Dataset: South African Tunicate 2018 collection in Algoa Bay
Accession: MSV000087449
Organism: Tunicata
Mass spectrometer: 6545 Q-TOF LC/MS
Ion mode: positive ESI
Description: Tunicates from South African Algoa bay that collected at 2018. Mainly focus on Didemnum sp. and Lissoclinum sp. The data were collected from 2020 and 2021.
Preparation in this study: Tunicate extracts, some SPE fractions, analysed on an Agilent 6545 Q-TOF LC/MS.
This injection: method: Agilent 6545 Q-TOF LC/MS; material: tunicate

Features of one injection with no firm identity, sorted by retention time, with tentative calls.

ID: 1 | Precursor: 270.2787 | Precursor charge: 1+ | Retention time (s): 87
(55.054,222) [C4H7+]
(57.034,93) [C3H5O+]
(57.070,239) [C4H9+]
(58.065,999) [C3H8N+]
(62.061,26)
(71.086,62) [C5H11+]
(77.039,201)
(81.068,41)
(84.080,334) [C5H10N+]
(118.918,210)
(142.078,211)
(157.102,99)
(160.109,71)
(162.909,205)
(171.094,48)
(180.973,109)
(183.118,116)
(229.076,166)
Assignment: Best ion formula, uncertain: C17H36NO+.

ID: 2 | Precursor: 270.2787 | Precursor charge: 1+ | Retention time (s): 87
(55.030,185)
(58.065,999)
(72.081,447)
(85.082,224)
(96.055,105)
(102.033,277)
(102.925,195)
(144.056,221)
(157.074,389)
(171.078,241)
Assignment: Best ion formula, uncertain: C17H36NO+.

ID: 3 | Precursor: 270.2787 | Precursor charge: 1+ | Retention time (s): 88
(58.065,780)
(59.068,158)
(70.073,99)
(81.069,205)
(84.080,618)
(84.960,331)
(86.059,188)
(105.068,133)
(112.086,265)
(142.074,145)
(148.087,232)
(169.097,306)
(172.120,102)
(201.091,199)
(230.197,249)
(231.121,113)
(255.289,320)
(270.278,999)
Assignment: Composition C17H36NO+; not identified further. A better scan would help confirm this.

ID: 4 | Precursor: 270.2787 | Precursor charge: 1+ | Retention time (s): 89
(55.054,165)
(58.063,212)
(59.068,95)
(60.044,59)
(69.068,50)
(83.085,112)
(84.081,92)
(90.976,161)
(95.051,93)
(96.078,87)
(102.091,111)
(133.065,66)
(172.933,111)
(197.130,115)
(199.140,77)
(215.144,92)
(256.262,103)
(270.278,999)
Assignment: Composition C17H36NO+; not identified further. A better scan would help confirm this.

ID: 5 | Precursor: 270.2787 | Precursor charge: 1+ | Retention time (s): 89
(55.054,371) [C4H7+]
(57.072,190)
(58.065,999) [C3H8N+]
(72.081,255) [C4H10N+]
(79.053,283) [C6H7+]
(84.082,307)
(85.040,225)
(128.896,58)
(138.070,223)
(141.069,398)
(149.080,48)
(154.062,71)
(186.126,390)
Assignment: Composition C17H36NO+; not identified further. A better scan would help confirm this.

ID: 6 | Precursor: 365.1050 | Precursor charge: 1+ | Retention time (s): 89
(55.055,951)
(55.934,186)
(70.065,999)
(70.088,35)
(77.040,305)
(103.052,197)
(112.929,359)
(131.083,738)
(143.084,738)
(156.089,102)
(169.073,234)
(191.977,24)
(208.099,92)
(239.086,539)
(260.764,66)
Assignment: Fragments with one fitting formula: 70.065 C4H8N+, 55.055 C4H7+. Formula: undetermined. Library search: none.

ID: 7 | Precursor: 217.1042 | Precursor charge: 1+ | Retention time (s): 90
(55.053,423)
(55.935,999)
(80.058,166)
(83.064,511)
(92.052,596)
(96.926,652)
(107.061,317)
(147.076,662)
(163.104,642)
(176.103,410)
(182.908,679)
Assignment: Fragments with one fitting formula: 147.076 C5H11N2O3+, 55.053 C4H7+. Formula: undetermined. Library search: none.

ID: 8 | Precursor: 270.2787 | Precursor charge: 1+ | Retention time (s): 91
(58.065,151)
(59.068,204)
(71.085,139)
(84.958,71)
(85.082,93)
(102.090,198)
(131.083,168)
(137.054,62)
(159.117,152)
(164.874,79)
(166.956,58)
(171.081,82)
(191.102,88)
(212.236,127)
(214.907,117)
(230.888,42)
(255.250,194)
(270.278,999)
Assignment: Best ion formula, uncertain: C17H36NO+.

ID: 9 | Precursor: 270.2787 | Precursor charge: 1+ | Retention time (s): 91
(56.049,115) [C3H6N+]
(57.056,151)
(57.070,193) [C4H9+]
(58.065,999) [C3H8N+]
(70.065,384) [C4H8N+]
(78.040,62)
(84.082,435) [C5H10N+]
(96.943,205)
(116.050,69)
(135.088,26)
(160.082,125)
(169.097,233)
(186.063,118)
(187.098,207)
(194.882,110)
(195.119,107)
(244.818,115)
(244.847,50)
Assignment: Best ion formula, uncertain: C17H36NO+.

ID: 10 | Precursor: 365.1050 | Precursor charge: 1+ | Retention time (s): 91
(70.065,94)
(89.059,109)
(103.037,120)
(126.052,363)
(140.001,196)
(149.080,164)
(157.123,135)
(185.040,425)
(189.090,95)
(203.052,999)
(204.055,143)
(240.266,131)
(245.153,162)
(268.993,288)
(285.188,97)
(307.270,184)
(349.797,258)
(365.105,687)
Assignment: Composition C12H22NaO11+; not identified further.

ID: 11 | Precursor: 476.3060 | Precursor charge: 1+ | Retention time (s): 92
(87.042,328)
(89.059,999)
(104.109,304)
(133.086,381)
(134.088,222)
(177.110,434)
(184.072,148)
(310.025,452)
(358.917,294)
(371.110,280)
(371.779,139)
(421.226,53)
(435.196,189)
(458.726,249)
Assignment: [M+NH4]+ of C20H42O11, probably decaethylene glycol, OCCOCCOCCOCCOCCOCCOCCOCCOCCOCCO. Some main peaks are unassigned, so the spectrum may be mixed.

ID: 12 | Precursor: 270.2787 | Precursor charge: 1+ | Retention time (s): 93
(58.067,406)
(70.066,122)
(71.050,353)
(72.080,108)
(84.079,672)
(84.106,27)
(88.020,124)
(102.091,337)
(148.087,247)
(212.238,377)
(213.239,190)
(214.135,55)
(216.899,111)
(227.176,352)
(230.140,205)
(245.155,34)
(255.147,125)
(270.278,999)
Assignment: Best ion formula, uncertain: C17H36NO+.

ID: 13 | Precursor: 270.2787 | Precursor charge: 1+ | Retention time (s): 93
(57.069,390)
(58.065,999) [C3H8N+]
(80.049,213)
(84.080,351) [C5H10N+]
(91.053,225)
(107.047,47)
(109.077,94)
(132.901,114)
(149.888,91)
(153.008,75)
(178.905,101)
(184.091,56)
Assignment: Ion C17H36NO+, likely [M+H]+ of C17H35NO; structure open. A better scan would help confirm this.
Possible structures for C17H35NO [M+H]+ (probability): Capsi-amide, CC(=O)NCCCCCCCCCCCCC(C)C: 0.12 | 4-(11-methyldodecyl)morpholine, CC(C)CCCCCCCCCCN1CCOCC1: 0.04 | not listed: 0.84

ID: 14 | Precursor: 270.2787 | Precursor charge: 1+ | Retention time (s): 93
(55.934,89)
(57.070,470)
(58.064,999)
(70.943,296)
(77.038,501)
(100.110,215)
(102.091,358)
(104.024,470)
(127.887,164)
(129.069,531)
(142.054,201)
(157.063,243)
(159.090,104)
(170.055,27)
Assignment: Best ion formula, uncertain: C17H36NO+.

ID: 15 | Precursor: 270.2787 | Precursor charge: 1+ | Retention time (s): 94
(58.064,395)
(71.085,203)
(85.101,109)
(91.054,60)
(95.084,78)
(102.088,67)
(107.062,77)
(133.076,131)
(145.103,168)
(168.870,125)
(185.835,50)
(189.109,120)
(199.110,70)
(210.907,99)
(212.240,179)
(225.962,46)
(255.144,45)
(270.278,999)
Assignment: Composition C17H36NO+; not identified further. A better scan would help confirm this.

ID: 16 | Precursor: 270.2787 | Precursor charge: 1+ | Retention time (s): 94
(55.055,291) [C4H7+]
(58.065,999) [C3H8N+]
(59.049,39)
(59.071,264)
(72.080,236) [C4H10N+]
(98.096,78) [C6H12N+]
(116.064,104)
(128.065,332)
(140.917,190)
(147.088,77)
(149.071,74)
(215.092,65)
(242.083,179)
Assignment: Ion C17H36NO+, likely [M]+ of C17H36NO; structure open. A better scan would help confirm this.
Possible structures for C17H36NO [M]+ (probability): dodecyl-[(E)-3-hydroxyprop-1-enyl]-dimethylazanium, CCCCCCCCCCCC[N+](C)(C)C=CCO: 0.24 | dodecyl-dimethyl-(oxiran-2-ylmethyl)azanium, CCCCCCCCCCCC[N+](C)(C)CC1CO1: 0.09 | dodecyl-dimethyl-(2-oxopropyl)azanium, CCCCCCCCCCCC[N+](C)(C)CC(C)=O: 0.03 | not listed: 0.64

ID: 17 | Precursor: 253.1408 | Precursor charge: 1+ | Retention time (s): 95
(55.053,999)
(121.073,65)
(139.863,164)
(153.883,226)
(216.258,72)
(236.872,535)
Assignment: Best ion formula, uncertain: C12H22NaO4+. A better scan would help confirm this.

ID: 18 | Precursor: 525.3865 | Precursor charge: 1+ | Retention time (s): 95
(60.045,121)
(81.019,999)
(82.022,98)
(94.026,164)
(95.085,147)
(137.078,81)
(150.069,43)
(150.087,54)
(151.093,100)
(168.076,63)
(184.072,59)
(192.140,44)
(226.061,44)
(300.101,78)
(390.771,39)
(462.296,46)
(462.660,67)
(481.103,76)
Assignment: Fragments with one fitting formula: 168.076 C7H10N3O2+, 95.085 C7H11+, 60.045 C2H6NO+. Formula: undetermined. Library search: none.

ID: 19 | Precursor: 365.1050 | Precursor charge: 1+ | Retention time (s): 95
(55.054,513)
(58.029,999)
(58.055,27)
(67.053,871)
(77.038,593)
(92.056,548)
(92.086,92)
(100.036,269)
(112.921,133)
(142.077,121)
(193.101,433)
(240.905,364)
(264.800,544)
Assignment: Best ion formula, uncertain: C12H22NaO11+. A better scan would help confirm this. Some main peaks are unassigned, so the spectrum may be mixed.

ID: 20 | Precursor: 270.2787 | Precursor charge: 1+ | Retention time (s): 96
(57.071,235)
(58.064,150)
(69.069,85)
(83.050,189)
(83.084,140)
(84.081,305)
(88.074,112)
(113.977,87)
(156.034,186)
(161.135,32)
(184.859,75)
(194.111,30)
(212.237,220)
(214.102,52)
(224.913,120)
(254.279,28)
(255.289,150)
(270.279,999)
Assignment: Best ion formula, uncertain: C17H36NO+.

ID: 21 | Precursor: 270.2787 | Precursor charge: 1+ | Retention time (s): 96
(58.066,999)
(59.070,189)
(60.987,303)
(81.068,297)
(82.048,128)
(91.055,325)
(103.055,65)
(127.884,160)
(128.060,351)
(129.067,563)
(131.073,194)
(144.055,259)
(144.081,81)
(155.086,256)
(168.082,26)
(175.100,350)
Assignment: Composition C17H36NO+; not identified further. A better scan would help confirm this. Some main peaks are unassigned, so the spectrum may be mixed.

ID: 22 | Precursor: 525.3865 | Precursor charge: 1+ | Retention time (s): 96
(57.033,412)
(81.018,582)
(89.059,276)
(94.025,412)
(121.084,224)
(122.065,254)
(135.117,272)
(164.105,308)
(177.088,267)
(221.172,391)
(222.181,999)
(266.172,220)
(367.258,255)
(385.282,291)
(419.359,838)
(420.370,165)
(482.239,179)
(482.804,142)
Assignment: Fragments with one fitting formula: 135.117 C10H15+, 89.059 C4H9O2+, 57.033 C3H5O+. Formula: undetermined. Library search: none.

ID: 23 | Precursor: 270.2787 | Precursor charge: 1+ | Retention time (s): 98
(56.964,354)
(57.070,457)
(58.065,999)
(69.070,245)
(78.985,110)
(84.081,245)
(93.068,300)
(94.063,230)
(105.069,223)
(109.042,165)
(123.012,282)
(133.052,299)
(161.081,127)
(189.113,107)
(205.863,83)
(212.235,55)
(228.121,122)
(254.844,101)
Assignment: Best ion formula, uncertain: C17H36NO+.

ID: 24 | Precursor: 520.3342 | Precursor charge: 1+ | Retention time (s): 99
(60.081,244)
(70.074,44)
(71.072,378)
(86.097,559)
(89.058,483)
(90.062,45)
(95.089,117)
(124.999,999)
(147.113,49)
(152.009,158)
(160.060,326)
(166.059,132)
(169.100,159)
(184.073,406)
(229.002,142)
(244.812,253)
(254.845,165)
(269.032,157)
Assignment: Fragments with one fitting formula: 169.100 C13H13+, 86.097 C5H12N+, 60.081 C3H10N+. Formula: undetermined. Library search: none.

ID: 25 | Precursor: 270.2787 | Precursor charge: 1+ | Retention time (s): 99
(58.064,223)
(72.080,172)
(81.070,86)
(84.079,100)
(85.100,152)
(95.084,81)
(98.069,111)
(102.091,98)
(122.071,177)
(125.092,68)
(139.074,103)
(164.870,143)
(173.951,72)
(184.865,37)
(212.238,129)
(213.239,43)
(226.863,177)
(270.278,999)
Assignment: Best ion formula, uncertain: C17H36NO+.
